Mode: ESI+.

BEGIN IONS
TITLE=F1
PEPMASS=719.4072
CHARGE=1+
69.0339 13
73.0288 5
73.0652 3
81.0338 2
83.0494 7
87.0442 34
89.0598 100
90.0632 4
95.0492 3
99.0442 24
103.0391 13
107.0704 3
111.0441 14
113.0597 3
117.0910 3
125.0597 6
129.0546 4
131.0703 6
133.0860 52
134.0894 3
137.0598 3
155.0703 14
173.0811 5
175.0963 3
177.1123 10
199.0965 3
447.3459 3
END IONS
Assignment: Best ion formula, uncertain: C32H63O17+. Another ion of the same compound would help confirm this. Elutes at 131 s.
Assigned peaks: 177.1123 = C8H17O4+; 173.0811 = C8H13O4+; 155.0703 = C8H11O3+; 133.0860 = C6H13O3+; 131.0703 = C6H11O3+; 125.0597 = C7H9O2+; 111.0441 = C6H7O2+; 103.0391 = C4H7O3+; 99.0442 = C5H7O2+; 89.0598 = C4H9O2+; 87.0442 = C4H7O2+; 83.0494 = C5H7O+; 73.0288 = C3H5O2+; 69.0339 = C4H5O+

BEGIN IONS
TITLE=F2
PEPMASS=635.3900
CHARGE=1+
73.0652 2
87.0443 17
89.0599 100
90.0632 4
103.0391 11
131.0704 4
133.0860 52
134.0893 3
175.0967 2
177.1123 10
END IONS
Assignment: [M+H]+ of C28H58O15, probably HO-PEG14-OH, OCCOCCOCCOCCOCCOCCOCCOCCOCCOCCOCCOCCOCCOCCO. Class: Organooxygen compounds. Elutes at 129 s.
Assigned peaks: 177.1123 = C8H17O4+; 133.0860 = C6H13O3+; 103.0391 = C4H7O3+; 89.0599 = C4H9O2+; 87.0443 = C4H7O2+
Ranked candidates for C28H58O15 [M+H]+: HO-PEG14-OH, OCCOCCOCCOCCOCCOCCOCCOCCOCCOCCOCCOCCOCCOCCO: 0.83; none of these: 0.17

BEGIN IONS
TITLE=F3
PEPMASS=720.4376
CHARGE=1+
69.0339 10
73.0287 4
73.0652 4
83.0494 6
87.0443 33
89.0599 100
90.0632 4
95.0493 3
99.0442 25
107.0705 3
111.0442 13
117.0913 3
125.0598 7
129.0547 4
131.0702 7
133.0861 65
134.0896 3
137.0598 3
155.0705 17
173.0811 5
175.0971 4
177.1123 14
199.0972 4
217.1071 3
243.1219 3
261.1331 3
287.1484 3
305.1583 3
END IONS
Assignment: Small ions: 89.0599 C4H9O2+, 87.0443 C4H7O2+. Possible markers: 89.0599 (polyethylene glycol unit). Formula: undetermined. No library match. Elutes at 128 s.

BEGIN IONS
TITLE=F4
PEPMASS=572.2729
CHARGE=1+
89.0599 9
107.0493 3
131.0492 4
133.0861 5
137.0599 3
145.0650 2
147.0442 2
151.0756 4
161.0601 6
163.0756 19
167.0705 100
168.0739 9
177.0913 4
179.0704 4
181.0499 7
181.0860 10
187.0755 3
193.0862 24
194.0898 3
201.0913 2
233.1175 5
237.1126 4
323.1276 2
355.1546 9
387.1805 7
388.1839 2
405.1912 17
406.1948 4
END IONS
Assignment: Tentatively Ssioriside, COc1cc(CC(CO)C(COC2OCC(O)C(O)C2O)Cc2cc(OC)c(O)c(OC)c2)cc(OC)c1O or a related isomer (C27H38O12, [M+NH4]+). Class: Lignan glycosides. Elutes at 132 s.
Assigned peaks: 405.1912 = C22H29O7+; 233.1175 = C14H17O3+; 193.0862 = C11H13O3+; 181.0860 = C10H13O3+; 181.0499 = C9H9O4+; 179.0704 = C10H11O3+; 167.0705 = C9H11O3+; 163.0756 = C10H11O2+; 161.0601 = C10H9O2+; 133.0861 = C6H13O3+; 89.0599 = C4H9O2+
Ranked candidates for C27H38O12 [M+NH4]+: Ssioriside, COc1cc(CC(CO)C(COC2OCC(O)C(O)C2O)Cc2cc(OC)c(O)c(OC)c2)cc(OC)c1O: 0.68; none of these: 0.32

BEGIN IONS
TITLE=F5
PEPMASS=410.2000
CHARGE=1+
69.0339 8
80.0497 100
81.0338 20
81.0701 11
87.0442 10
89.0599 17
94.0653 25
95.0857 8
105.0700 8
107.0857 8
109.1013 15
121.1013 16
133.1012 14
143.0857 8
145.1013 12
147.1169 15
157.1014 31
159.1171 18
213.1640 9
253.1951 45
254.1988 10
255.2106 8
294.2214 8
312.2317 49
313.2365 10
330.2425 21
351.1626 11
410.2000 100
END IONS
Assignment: Losses from the precursor: SO3 to 330.2425. Small ions: 159.1171 C12H15+, 157.1014 C12H13+, 147.1169 C11H15+, 145.1013 C11H13+, 143.0857 C11H11+, 133.1012 C10H13+, 121.1013 C9H13+, 109.1013 C8H13+, 107.0857 C8H11+, 105.0700 C8H9+, 95.0857 C7H11+, 94.0653 C6H8N+, 89.0599 C4H9O2+, 87.0442 C4H7O2+, 81.0701 C6H9+, 80.0497 C5H6N+. Possible markers: 89.0599 (polyethylene glycol unit). Formula candidates: C21H32NO5S+ 0.49. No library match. Elutes at 133 s.

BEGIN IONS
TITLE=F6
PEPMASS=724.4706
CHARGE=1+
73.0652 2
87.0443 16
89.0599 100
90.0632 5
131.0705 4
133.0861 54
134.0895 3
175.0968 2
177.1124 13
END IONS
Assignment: Best ion formula, uncertain: C32H70NO16+. Elutes at 132 s.
Assigned peaks: 177.1124 = C8H17O4+; 133.0861 = C6H13O3+; 89.0599 = C4H9O2+; 87.0443 = C4H7O2+
Ranked candidates for C32H66O16 [M+NH4]+: OCCOCCOCCOCCOCCOCCOCCOCCCCOCCOCCOCCOCCOCCOCCOCCO (in silico): 0.11; CCOCCOCCOCCOCCOCCOCCOCCOCCOCCOCCOCCOCCOCCOCCOCCO: 0.04; none of these: 0.85

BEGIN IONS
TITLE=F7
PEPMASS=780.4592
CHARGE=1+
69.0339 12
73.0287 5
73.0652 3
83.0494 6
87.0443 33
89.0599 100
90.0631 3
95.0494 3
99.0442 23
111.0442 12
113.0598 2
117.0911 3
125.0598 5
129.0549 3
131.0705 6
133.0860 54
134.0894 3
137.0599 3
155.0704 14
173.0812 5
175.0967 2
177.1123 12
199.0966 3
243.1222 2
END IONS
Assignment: Small ions: 89.0599 C4H9O2+, 87.0443 C4H7O2+. Possible markers: 89.0599 (polyethylene glycol unit). Formula: undetermined. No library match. Elutes at 133 s.

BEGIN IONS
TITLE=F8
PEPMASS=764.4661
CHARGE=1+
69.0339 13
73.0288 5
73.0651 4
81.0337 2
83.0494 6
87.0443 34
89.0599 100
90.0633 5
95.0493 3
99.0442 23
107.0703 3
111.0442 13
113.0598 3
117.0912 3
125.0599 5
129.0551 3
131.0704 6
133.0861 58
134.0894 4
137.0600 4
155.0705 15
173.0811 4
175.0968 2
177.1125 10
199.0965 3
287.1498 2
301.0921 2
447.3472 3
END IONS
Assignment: Best ion formula, uncertain: C34H70NO17+. Another ion of the same compound would help confirm this. Elutes at 131 s.
Assigned peaks: 177.1125 = C8H17O4+; 173.0811 = C8H13O4+; 155.0705 = C8H11O3+; 133.0861 = C6H13O3+; 131.0704 = C6H11O3+; 125.0599 = C7H9O2+; 111.0442 = C6H7O2+; 99.0442 = C5H7O2+; 89.0599 = C4H9O2+; 87.0443 = C4H7O2+; 83.0494 = C5H7O+; 73.0651 = C4H9O+; 73.0288 = C3H5O2+; 69.0339 = C4H5O+

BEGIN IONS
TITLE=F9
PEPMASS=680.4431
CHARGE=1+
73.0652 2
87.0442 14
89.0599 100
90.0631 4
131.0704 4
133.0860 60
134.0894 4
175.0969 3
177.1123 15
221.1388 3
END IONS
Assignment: Ion C30H66NO15+, likely [M+NH4]+ of C30H62O15; structure open. Class: Organooxygen compounds. Elutes at 130 s.
Assigned peaks: 177.1123 = C8H17O4+; 133.0860 = C6H13O3+; 131.0704 = C6H11O3+; 89.0599 = C4H9O2+; 87.0442 = C4H7O2+
Ranked candidates for C30H62O15 [M+NH4]+: CCOCCOCCOCCOCCOCCOCCOCCOCCOCCOCCOCCOCCOCCOCCO: 0.43; OCCOCCOCCOCCOCCOCCOCCCCOCCOCCOCCOCCOCCOCCOCCO: 0.17; none of these: 0.40

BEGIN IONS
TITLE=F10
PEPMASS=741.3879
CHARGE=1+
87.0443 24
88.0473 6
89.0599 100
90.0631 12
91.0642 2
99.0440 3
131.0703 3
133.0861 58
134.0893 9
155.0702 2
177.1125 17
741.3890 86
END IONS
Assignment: Ion C32H62NaO17+, likely [M+Na]+ of C32H62O17; structure open. Another ion of the same compound would help confirm this. Elutes at 131 s.
Assigned peaks: 741.3890 = C32H62NaO17+ precursor; 177.1125 = C8H17O4+; 133.0861 = C6H13O3+; 89.0599 = C4H9O2+; 87.0443 = C4H7O2+

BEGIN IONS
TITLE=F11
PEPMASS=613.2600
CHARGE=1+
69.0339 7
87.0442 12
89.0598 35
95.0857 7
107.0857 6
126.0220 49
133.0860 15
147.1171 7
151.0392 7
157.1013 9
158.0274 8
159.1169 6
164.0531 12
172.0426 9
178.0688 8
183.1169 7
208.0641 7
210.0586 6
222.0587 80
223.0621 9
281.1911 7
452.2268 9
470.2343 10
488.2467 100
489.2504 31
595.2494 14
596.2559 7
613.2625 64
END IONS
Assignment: Losses from the precursor: H2O to 595.2494. Small ions: 159.1169 C12H15+, 157.1013 C12H13+, 147.1171 C11H15+, 107.0857 C8H11+, 95.0857 C7H11+, 89.0598 C4H9O2+, 87.0442 C4H7O2+. Possible markers: 89.0598 (polyethylene glycol unit). Formula: undetermined. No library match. Elutes at 136 s.

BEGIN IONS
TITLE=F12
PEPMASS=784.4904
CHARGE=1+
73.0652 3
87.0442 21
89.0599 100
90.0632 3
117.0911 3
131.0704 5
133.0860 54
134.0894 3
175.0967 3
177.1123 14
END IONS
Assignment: [M+NH4]+ of C34H70O18, probably HO-PEG17-OH, OCCOCCOCCOCCOCCOCCOCCOCCOCCOCCOCCOCCOCCOCCOCCOCCOCCO. Class: Organooxygen compounds. Elutes at 136 s.
Assigned peaks: 177.1123 = C8H17O4+; 133.0860 = C6H13O3+; 131.0704 = C6H11O3+; 89.0599 = C4H9O2+; 87.0442 = C4H7O2+
Ranked candidates for C34H70O18 [M+NH4]+: HO-PEG17-OH, OCCOCCOCCOCCOCCOCCOCCOCCOCCOCCOCCOCCOCCOCCOCCOCCOCCO: 0.87; none of these: 0.13

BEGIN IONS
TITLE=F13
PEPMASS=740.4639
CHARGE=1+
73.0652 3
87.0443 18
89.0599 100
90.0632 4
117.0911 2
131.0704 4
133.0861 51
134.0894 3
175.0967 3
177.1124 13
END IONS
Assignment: [M+NH4]+ of C32H66O17, probably HO-PEG16-OH, OCCOCCOCCOCCOCCOCCOCCOCCOCCOCCOCCOCCOCCOCCOCCOCCO. Elutes at 134 s.
Assigned peaks: 177.1124 = C8H17O4+; 133.0861 = C6H13O3+; 131.0704 = C6H11O3+; 89.0599 = C4H9O2+; 87.0443 = C4H7O2+
Ranked candidates for C32H66O17 [M+NH4]+: HO-PEG16-OH, OCCOCCOCCOCCOCCOCCOCCOCCOCCOCCOCCOCCOCCOCCOCCOCCO: 0.84; none of these: 0.16

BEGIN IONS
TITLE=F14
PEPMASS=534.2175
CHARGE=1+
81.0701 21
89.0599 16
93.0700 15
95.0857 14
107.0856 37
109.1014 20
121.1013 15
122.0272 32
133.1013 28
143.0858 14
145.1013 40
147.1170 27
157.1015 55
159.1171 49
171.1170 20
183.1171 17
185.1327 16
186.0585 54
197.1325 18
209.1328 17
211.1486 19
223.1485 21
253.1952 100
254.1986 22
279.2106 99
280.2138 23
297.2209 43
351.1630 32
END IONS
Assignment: Ion C23H36NO13+, likely [M+NH4]+ of C23H32O13; structure open. This scan alone may not settle the call. Elutes at 131 s.
Assigned peaks: 351.1630 = C15H27O9+; 297.2209 = C21H29O+; 279.2106 = C21H27+; 253.1952 = C19H25+; 223.1485 = C17H19+; 211.1486 = C16H19+; 209.1328 = C16H17+; 197.1325 = C15H17+; 185.1327 = C14H17+; 183.1171 = C14H15+; 171.1170 = C13H15+; 159.1171 = C12H15+; 157.1015 = C12H13+; 147.1170 = C11H15+; 145.1013 = C11H13+; 143.0858 = C11H11+; 133.1013 = C10H13+; 121.1013 = C9H13+; 109.1014 = C8H13+; 107.0856 = C8H11+; 95.0857 = C7H11+; 93.0700 = C7H9+; 89.0599 = C4H9O2+; 81.0701 = C6H9+

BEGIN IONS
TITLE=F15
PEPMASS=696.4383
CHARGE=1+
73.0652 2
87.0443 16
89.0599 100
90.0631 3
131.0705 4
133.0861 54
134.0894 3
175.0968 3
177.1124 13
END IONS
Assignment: [M+NH4]+ of C30H62O16, probably HO-PEG15-OH, OCCOCCOCCOCCOCCOCCOCCOCCOCCOCCOCCOCCOCCOCCOCCO. Class: Organooxygen compounds. Elutes at 131 s.
Assigned peaks: 177.1124 = C8H17O4+; 133.0861 = C6H13O3+; 131.0705 = C6H11O3+; 89.0599 = C4H9O2+; 87.0443 = C4H7O2+
Ranked candidates for C30H62O16 [M+NH4]+: HO-PEG15-OH, OCCOCCOCCOCCOCCOCCOCCOCCOCCOCCOCCOCCOCCOCCOCCO: 0.89; none of these: 0.11

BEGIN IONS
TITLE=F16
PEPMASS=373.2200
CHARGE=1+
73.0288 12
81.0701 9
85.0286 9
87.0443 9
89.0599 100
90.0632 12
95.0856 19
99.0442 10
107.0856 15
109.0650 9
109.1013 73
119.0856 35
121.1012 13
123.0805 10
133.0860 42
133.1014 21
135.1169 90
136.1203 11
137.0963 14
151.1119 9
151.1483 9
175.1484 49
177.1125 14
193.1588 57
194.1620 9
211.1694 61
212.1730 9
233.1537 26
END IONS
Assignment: Ion C19H33O7+, likely [M+H]+ of C19H32O7; structure open. This scan alone may not settle the call. Elutes at 136 s.
Assigned peaks: 211.1694 = C13H23O2+; 193.1588 = C13H21O+; 177.1125 = C8H17O4+; 175.1484 = C13H19+; 151.1483 = C11H19+; 151.1119 = C10H15O+; 137.0963 = C9H13O+; 135.1169 = C10H15+; 133.1014 = C10H13+; 133.0860 = C6H13O3+; 123.0805 = C8H11O+; 121.1012 = C9H13+; 119.0856 = C9H11+; 109.1013 = C8H13+; 109.0650 = C7H9O+; 107.0856 = C8H11+; 99.0442 = C5H7O2+; 95.0856 = C7H11+; 89.0599 = C4H9O2+; 87.0443 = C4H7O2+; 85.0286 = C4H5O2+; 81.0701 = C6H9+; 73.0288 = C3H5O2+

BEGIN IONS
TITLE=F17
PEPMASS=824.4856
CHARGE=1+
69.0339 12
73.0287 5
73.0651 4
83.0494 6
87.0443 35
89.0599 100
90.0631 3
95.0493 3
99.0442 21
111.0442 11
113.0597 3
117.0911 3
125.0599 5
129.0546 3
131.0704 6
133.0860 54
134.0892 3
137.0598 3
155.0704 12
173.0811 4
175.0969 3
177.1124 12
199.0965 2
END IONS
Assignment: Best ion formula, uncertain: C36H74NO19+. Elutes at 134 s.
Assigned peaks: 177.1124 = C8H17O4+; 155.0704 = C8H11O3+; 133.0860 = C6H13O3+; 131.0704 = C6H11O3+; 125.0599 = C7H9O2+; 111.0442 = C6H7O2+; 99.0442 = C5H7O2+; 89.0599 = C4H9O2+; 87.0443 = C4H7O2+; 83.0494 = C5H7O+; 73.0287 = C3H5O2+; 69.0339 = C4H5O+
Ranked candidates for C36H70O19 [M+NH4]+: OCCOCCOCCOCCOCCOCCOCCOCCOC1COC2C(OCCOCCOCCOCCOCCOCCOCCO)COC12 (in silico): 0.09; OCCOCCOCCOCCOCCOCCOCCOCCOCCOC1COC2C(OCCOCCOCCOCCOCCOCCO)COC12 (in silico): 0.03; none of these: 0.88

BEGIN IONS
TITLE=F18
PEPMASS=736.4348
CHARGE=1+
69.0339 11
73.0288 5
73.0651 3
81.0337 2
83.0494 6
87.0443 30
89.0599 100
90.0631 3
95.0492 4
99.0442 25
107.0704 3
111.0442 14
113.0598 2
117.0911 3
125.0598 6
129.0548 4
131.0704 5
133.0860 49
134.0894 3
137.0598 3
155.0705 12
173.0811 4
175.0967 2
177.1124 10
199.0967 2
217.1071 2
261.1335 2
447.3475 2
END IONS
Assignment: Ion C32H66NO17+, likely [M+NH4]+ of C32H62O17; structure open. Elutes at 128 s.
Assigned peaks: 177.1124 = C8H17O4+; 155.0705 = C8H11O3+; 133.0860 = C6H13O3+; 131.0704 = C6H11O3+; 129.0548 = C6H9O3+; 125.0598 = C7H9O2+; 111.0442 = C6H7O2+; 99.0442 = C5H7O2+; 89.0599 = C4H9O2+; 87.0443 = C4H7O2+; 83.0494 = C5H7O+; 73.0288 = C3H5O2+; 69.0339 = C4H5O+
Ranked candidates for C32H62O17 [M+NH4]+: OCCOCCOCCOCCOCCOCCOCCOC1COC2C(OCCOCCOCCOCCOCCOCCO)COC12 (in silico): 0.12; none of these: 0.88

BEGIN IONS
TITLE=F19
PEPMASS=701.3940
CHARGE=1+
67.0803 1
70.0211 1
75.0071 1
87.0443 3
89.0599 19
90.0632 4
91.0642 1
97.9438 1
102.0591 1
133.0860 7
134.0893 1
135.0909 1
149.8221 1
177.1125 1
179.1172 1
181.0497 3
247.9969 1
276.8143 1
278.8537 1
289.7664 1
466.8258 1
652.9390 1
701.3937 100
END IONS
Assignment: [M+Na]+ of C30H62O16, probably HO-PEG15-OH, OCCOCCOCCOCCOCCOCCOCCOCCOCCOCCOCCOCCOCCOCCOCCO. Another ion of the same compound would help confirm this. Elutes at 132 s.
Assigned peaks: 701.3937 = C30H62NaO16+ precursor; 181.0497 = C9H9O4+; 177.1125 = C8H17O4+; 133.0860 = C6H13O3+; 89.0599 = C4H9O2+; 87.0443 = C4H7O2+

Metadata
Source: Homo sapiens
Mass spectrometer: Q Exactive
Sample metadata: method: C18 reverse phase, positive ESI, Q Exactive; time: day 6; material: feces; extract: ethanol-water (9:1)
Repository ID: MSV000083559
